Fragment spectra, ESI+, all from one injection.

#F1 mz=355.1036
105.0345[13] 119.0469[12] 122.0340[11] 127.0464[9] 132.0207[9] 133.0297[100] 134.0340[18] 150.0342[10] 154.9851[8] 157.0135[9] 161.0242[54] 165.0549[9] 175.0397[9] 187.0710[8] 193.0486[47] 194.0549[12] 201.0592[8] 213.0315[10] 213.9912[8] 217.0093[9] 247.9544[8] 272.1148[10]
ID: Ion formula C16H19O9+; adduct and structure open. It comes off at 5.3 min.

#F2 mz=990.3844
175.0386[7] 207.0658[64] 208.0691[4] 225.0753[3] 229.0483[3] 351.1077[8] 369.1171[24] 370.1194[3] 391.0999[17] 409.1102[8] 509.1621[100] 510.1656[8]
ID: Ion C44H64NO24+, likely [2M+NH4]+ of C22H30O12; structure open. This ion alone may not settle the call. It comes off at 5.7 min.
Assigned peaks: 509.1621 C34H23NO4+• | 369.1171 C17H21O9+ | 351.1077 C17H19O8+ | 207.0658 C11H11O4+ | 175.0386 C10H7O3+

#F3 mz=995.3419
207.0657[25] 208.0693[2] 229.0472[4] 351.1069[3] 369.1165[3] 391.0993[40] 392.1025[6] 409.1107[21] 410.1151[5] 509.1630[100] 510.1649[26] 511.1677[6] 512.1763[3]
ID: Ion C44H60NaO24+, likely [2M+Na]+ of C22H30O12; structure open. This ion alone may not settle the call. It comes off at 5.9 min.
Assigned peaks: 509.1630 C22H30NaO12+ | 409.1107 C17H22NaO10+ | 391.0993 C17H20NaO9+ | 207.0657 C11H11O4+

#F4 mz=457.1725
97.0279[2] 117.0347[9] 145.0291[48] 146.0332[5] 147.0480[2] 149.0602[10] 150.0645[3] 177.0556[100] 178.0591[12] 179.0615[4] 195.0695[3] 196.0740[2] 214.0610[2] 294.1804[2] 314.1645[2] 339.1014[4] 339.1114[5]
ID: Ion C21H29O11+, likely [M+H]+ of C21H28O11; structure open. It comes off at 5.7 min.

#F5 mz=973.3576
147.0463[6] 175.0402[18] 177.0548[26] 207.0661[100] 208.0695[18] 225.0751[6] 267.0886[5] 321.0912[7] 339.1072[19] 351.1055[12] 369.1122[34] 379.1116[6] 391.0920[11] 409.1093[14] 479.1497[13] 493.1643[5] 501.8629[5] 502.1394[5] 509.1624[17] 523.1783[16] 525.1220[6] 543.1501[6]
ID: Ion C44H61O24+, likely [2M+H]+ of C22H30O12; structure open. This ion alone may not settle the call. It comes off at 5.9 min.
Assigned peaks: 543.1501 C27H27O12+ | 493.1643 C31H25O6+ | 479.1497 C30H23O6+ | 379.1116 C29H15O+ | 369.1122 C24H17O4+ | 339.1072 C16H19O8+ | 321.0912 C23H13O2+ | 225.0751 C11H13O5+ | 207.0661 C11H11O4+ | 177.0548 C10H9O3+

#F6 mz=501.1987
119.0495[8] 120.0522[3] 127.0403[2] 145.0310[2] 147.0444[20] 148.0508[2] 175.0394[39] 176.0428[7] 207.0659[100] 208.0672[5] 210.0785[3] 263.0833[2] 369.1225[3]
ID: Tentative composition C23H33O12+. It comes off at 5.9 min.
Assigned peaks: 207.0659 C11H11O4+ | 175.0394 C10H7O3+ | 147.0444 C9H7O2+ | 119.0495 C8H7O+

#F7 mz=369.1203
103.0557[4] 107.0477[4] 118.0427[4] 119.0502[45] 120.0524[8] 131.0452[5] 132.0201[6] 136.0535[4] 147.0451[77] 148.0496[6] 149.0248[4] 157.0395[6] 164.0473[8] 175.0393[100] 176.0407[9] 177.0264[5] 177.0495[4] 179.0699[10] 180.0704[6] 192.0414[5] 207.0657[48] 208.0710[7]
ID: Tentative composition C17H21O9+. A better scan would help confirm this. It comes off at 5.9 min.
Assigned peaks: 207.0657 C11H11O4+ | 179.0699 C10H11O3+ | 175.0393 C10H7O3+
Chance of each structure for C17H22O10 [M+H-H2O]+: COc1cc(C=CC(=O)OC2C(O)C(O)OC(CO)C2O)cc(OC)c1O 5% | Sinapoylhexoside, COc1cc(C=CC(=O)OC2OC(CO)C(O)C(O)C2O)cc(OC)c1O 4% | COc1cc(C=CC(=O)OCC2OC(O)C(O)C(O)C2O)cc(OC)c1O 3% | something else 88%

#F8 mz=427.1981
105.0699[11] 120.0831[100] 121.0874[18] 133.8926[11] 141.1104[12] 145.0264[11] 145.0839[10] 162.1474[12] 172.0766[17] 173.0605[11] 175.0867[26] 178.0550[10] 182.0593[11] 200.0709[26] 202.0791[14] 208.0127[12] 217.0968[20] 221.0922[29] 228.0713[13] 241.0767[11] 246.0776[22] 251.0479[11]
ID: Tentative composition C22H27N4O5+. It comes off at 5.2 min.

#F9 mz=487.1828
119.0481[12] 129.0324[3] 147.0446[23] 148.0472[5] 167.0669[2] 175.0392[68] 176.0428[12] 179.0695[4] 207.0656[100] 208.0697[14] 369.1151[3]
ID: Ion C22H31O12+, likely [M+H]+ of C22H30O12; structure open. It comes off at 5.6 min.
Assigned peaks: 207.0656 C11H11O4+ | 179.0695 C10H11O3+ | 175.0392 C10H7O3+ | 147.0446 C9H7O2+

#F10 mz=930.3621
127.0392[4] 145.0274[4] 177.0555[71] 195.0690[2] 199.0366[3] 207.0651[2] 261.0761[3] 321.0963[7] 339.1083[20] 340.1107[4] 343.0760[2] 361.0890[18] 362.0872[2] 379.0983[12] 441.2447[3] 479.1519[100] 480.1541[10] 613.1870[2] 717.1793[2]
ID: Tentative composition C42H60NO22+. This ion alone may not settle the call. It comes off at 5.8 min.
Assigned peaks: 479.1519 C33H21NO3+• | 339.1083 C16H19O8+ | 321.0963 C16H17O7+ | 177.0555 C10H9O3+ | 127.0392 C6H7O3+

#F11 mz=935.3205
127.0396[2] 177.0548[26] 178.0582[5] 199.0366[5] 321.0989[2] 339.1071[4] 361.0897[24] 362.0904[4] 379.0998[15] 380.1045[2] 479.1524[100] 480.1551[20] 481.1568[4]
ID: Tentative composition C42H56NaO22+. It comes off at 6.0 min.
Assigned peaks: 479.1524 C21H28NaO11+ | 379.0998 C16H20NaO9+ | 361.0897 C16H18NaO8+ | 199.0366 C10H8NaO3+ | 177.0548 C10H9O3+

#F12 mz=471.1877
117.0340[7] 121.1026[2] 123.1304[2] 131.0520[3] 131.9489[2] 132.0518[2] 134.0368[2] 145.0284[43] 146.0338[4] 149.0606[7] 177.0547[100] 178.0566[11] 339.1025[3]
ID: Tentative composition C22H31O11+. It comes off at 6.0 min.
Assigned peaks: 177.0547 C10H9O3+ | 149.0606 C9H9O2+ | 145.0284 C9H5O2+ | 117.0340 C8H5O+

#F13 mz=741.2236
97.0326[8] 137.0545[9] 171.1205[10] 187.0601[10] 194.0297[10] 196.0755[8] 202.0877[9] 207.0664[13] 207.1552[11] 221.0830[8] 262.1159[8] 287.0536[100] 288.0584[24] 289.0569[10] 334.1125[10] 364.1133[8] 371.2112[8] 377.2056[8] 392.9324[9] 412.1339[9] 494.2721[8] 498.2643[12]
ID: Ion formula C33H41O19+; adduct and structure open. It comes off at 5.1 min.

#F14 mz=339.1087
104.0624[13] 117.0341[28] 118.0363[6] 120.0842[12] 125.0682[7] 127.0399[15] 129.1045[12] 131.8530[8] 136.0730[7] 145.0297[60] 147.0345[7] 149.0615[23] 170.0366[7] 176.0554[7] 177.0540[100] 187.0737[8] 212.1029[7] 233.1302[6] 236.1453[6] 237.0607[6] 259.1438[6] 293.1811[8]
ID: Tentative composition C16H19O8+. It comes off at 5.1 min.
Assigned peaks: 237.0607 C8H13O8+ | 177.0540 C10H9O3+ | 127.0399 C6H7O3+ | 117.0341 C8H5O+ | 104.0624 C8H8+•

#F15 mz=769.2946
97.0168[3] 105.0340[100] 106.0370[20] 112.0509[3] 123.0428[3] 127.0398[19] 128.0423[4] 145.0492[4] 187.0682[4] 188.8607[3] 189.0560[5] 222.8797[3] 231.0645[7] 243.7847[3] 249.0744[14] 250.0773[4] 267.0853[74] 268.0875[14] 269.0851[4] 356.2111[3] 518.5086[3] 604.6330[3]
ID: Tentative composition C36H49O18+. It comes off at 6.0 min.

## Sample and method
Source: Psychotria gracilenta
Mass spectrometer: impact
Preparation in this study: Plant extracts analysed at 10x, 20x or 100x dilution by LC-MS/MS on a Bruker impact QTOF.
Sample metadata: material: plant extract; dose: 10x dilution
Title: Psychotria Plant Extracts
Accession: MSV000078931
